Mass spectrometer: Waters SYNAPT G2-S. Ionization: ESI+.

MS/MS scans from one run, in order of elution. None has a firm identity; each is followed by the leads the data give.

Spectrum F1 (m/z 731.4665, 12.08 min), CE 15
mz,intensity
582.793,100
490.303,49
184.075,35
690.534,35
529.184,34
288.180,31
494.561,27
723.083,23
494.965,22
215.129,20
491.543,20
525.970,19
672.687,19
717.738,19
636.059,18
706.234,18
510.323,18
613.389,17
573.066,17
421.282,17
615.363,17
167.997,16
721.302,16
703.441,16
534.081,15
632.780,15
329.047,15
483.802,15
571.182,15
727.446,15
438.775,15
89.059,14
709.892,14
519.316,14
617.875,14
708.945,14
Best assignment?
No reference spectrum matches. Formula: undetermined. The spectrum may be mixed.

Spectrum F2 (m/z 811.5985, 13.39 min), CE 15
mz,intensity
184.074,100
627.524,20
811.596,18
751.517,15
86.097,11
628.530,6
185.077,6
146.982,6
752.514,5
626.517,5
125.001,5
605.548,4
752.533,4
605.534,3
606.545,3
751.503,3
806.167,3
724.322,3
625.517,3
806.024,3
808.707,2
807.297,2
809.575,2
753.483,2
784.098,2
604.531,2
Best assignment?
Probably PC 38:4, C46H84NO8P, as [M+H]+. What was isolated is the M+1 isotope of that ion. (p = 0.81) The spectrum may be mixed.

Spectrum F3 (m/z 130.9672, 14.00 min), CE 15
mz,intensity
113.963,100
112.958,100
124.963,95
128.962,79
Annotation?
Reads as inorganic or metal-containing ion. This scan alone may not settle the call. (p = 0.78)
